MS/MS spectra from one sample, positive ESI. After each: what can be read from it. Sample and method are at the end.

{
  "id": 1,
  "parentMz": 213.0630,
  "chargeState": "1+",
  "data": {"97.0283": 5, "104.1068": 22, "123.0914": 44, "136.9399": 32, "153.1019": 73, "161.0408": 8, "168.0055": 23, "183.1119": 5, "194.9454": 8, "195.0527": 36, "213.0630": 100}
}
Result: Composition C7H14KN2O3+; not identified further. Class: Carboxylic acids and derivatives. This ion alone may not settle the call. It comes off at 19 s.
Peak formulas, by exact mass: 213.0630 = C7H14KN2O3+ (precursor); 195.0527 = C7H12KN2O2+; 168.0055 = C5H7KNO3+; 123.0914 = C7H11N2+; 104.1068 = C5H14NO+; 97.0283 = C5H5O2+

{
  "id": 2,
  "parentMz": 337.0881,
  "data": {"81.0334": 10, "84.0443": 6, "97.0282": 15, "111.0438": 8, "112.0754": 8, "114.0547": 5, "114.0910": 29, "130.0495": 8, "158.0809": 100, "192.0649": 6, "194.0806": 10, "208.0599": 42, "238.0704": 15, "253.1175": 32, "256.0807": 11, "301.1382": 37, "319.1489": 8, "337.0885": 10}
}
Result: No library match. No confident formula. Small ions: 130.0495 C5H8NO3+, 114.0910 C6H12NO+, 114.0547 C5H8NO2+, 112.0754 C6H10NO+, 111.0438 C6H7O2+, 97.0282 C5H5O2+, 84.0443 C4H6NO+, 81.0334 C5H5O+. It comes off at 20 s.

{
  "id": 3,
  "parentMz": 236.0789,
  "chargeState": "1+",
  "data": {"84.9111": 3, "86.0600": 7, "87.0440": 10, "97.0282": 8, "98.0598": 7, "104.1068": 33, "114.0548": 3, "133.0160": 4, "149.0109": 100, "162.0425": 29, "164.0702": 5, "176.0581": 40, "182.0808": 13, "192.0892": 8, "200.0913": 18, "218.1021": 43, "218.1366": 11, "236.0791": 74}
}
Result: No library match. No confident formula. Losses from the precursor: C2H4O2 to 176.0581. Small ions: 104.1068 C5H14NO+, 98.0598 C5H8NO+, 97.0282 C5H5O2+, 87.0440 C4H7O2+, 86.0600 C4H8NO+. Possible markers: 104.1068 (choline). It comes off at 20 s.

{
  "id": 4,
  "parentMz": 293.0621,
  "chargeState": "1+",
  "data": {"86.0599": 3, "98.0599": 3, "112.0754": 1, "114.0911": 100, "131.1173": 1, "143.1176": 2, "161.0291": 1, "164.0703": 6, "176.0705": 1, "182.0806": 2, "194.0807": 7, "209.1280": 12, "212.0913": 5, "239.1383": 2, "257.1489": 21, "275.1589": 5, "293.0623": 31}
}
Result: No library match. Ranked ion formulas (unconfirmed): C10H17N2O4S2+ (score 0.23, explains 70%). It comes off at 21 s.

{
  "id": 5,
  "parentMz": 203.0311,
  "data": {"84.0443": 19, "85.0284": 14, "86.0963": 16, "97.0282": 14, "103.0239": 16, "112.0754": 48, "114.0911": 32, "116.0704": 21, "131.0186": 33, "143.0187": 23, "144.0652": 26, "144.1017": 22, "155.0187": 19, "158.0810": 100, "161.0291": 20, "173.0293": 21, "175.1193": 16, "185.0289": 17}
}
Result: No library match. No confident formula. Small ions: 97.0282 C5H5O2+, 85.0284 C4H5O2+, 84.0443 C4H6NO+. Possible markers: 84.0443 (glutamate or glutamine fragment). It comes off at 22 s.

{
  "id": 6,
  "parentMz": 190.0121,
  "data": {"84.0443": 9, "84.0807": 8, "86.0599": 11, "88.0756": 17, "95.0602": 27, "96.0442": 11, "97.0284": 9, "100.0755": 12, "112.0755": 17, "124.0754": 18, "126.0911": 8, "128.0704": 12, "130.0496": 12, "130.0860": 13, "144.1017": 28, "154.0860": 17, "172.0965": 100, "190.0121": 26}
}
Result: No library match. No confident formula. Small ions: 97.0284 C5H5O2+. It comes off at 22 s.

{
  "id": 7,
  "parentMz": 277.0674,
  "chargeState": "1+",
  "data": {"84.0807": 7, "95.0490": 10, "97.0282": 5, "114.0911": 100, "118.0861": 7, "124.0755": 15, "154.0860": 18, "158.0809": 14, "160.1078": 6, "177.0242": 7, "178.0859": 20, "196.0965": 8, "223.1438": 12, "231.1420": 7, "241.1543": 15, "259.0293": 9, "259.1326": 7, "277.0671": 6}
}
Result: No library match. No confident formula. Small ions: 160.1078 C6H14N3O2+, 158.0809 C7H12NO3+, 124.0755 C7H10NO+, 118.0861 C5H12NO2+, 114.0911 C6H12NO+, 97.0282 C5H5O2+, 95.0490 C6H7O+. It comes off at 22 s.

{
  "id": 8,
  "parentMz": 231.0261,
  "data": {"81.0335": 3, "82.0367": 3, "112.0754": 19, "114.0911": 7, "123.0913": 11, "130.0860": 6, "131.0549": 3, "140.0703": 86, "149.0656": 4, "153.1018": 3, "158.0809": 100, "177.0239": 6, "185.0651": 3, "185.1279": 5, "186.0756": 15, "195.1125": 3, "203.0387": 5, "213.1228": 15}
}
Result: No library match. No confident formula. It comes off at 23 s.

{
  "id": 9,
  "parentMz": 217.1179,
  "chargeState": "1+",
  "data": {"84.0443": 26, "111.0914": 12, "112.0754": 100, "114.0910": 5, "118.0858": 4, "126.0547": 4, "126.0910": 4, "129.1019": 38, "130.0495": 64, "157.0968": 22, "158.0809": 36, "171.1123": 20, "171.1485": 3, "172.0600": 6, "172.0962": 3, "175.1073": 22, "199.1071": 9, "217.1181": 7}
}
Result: Tentatively N-acetyltheanine, CCNC(=O)CCC(NC(C)=O)C(=O)O (C9H16N2O4, [M+H]+). Class: Carboxylic acids and derivatives. It comes off at 29 s.
Possible structures for C9H16N2O4 [M+H]+ (probability): N-acetyltheanine, CCNC(=O)CCC(NC(C)=O)C(=O)O (0.53); none of these (0.47)
Peak formulas, by exact mass: 217.1181 = C9H17N2O4+ (precursor); 199.1071 = C9H15N2O3+; 175.1073 = C7H15N2O3+; 172.0600 = C7H10NO4+; 171.1123 = C8H15N2O2+; 158.0809 = C7H12NO3+; 157.0968 = C7H13N2O2+; 130.0495 = C5H8NO3+; 129.1019 = C6H13N2O+; 126.0547 = C6H8NO2+; 114.0910 = C6H12NO+; 112.0754 = C6H10NO+; 111.0914 = C6H11N2+; 84.0443 = C4H6NO+

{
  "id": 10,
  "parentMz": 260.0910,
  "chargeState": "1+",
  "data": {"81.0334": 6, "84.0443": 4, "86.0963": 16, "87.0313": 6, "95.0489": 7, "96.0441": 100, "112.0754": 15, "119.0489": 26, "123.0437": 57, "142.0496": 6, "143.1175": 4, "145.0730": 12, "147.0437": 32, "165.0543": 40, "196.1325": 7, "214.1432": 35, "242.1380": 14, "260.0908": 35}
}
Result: Ion formula probably C14H14NO4+. The call may need more than this one scan. It comes off at 33 s.
Peak formulas, by exact mass: 260.0908 = C14H14NO4+ (precursor); 165.0543 = C9H9O3+; 147.0437 = C9H7O2+; 142.0496 = C6H8NO3+; 123.0437 = C7H7O2+; 119.0489 = C8H7O+; 112.0754 = C6H10NO+; 96.0441 = C5H6NO+; 95.0489 = C6H7O+; 84.0443 = C4H6NO+; 81.0334 = C5H5O+

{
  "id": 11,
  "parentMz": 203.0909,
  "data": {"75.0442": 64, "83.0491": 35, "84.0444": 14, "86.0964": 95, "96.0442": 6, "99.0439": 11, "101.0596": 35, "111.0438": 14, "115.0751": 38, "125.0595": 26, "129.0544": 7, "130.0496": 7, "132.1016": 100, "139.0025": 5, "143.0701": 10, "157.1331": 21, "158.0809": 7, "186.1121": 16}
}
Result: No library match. No confident formula. Small ions: 158.0809 C7H12NO3+, 143.0701 C7H11O3+, 130.0496 C5H8NO3+, 129.0544 C6H9O3+, 125.0595 C7H9O2+, 115.0751 C6H11O2+, 111.0438 C6H7O2+, 101.0596 C5H9O2+, 99.0439 C5H7O2+, 96.0442 C5H6NO+, 84.0444 C4H6NO+, 83.0491 C5H7O+, 75.0442 C3H7O2+. It comes off at 42 s.

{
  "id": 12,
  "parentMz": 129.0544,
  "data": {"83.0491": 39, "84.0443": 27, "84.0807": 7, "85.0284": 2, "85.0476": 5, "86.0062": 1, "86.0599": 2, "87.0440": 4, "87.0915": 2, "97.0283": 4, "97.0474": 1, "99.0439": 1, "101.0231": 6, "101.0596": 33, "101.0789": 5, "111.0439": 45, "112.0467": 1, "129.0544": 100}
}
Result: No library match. No confident formula. Losses from the precursor: H2O to 111.0439, CO to 101.0596, C2H4 to 101.0231, CH2O2 to 83.0491. Small ions: 111.0439 C6H7O2+, 101.0596 C5H9O2+, 101.0231 C4H5O3+, 97.0283 C5H5O2+, 87.0440 C4H7O2+, 84.0443 C4H6NO+, 83.0491 C5H7O+. Possible markers: 84.0443 (glutamate or glutamine fragment). It comes off at 56 s.

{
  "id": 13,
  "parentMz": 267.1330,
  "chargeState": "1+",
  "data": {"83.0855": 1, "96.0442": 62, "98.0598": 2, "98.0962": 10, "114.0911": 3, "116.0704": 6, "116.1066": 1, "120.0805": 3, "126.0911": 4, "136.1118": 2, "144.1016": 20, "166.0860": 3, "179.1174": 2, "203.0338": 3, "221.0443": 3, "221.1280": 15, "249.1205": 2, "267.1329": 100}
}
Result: Tentatively 3-methyl-2-(2-pyridin-3-yloxypropanoylamino)butanoic acid, CC(Oc1cccnc1)C(=O)NC(C(=O)O)C(C)C (C13H18N2O4, [M+H]+). Class: Carboxylic acids and derivatives. It comes off at 60 s.
Possible structures for C13H18N2O4 [M+H]+ (probability): 3-methyl-2-(2-pyridin-3-yloxypropanoylamino)butanoic acid, CC(Oc1cccnc1)C(=O)NC(C(=O)O)C(C)C (0.51); none of these (0.49)
Peak formulas, by exact mass: 267.1329 = C13H19N2O4+ (precursor); 221.1280 = C12H17N2O2+; 166.0860 = C9H12NO2+; 144.1016 = C7H14NO2+; 126.0911 = C7H12NO+; 120.0805 = C8H10N+; 116.0704 = C5H10NO2+; 114.0911 = C6H12NO+; 98.0962 = C6H12N+; 96.0442 = C5H6NO+

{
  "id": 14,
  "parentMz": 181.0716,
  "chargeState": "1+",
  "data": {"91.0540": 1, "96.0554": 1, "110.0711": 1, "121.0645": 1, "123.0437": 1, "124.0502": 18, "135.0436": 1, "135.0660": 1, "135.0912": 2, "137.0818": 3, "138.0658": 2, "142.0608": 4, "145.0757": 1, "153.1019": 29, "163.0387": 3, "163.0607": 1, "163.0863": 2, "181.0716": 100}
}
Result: Ion C7H9N4O2+, likely [M+H]+ of C7H8N4O2; structure open. It comes off at 61 s.

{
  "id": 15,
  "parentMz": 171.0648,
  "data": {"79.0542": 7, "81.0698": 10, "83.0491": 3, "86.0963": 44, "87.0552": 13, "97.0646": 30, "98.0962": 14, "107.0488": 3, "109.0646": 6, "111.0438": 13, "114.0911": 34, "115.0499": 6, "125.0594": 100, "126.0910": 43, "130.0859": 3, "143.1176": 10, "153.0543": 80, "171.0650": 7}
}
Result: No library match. No confident formula. Losses from the precursor: H2O to 153.0543, CH2O2 to 125.0594, C2H4O2 to 111.0438, C2H2O3 to 97.0646. Small ions: 153.0543 C8H9O3+, 125.0594 C7H9O2+, 115.0499 C4H7N2O2+, 111.0438 C6H7O2+, 109.0646 C7H9O+, 97.0646 C6H9O+, 81.0698 C6H9+, 79.0542 C6H7+. It comes off at 61 s.

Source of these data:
Instrument: Q Exactive
This injection: extract: methanol-water (1:1); method: C18 reverse phase, ESI positive, Q Exactive; material: tea stain extract; run type: standard
Project: phase2 1000 teeth
Tags: Teeth, Stains
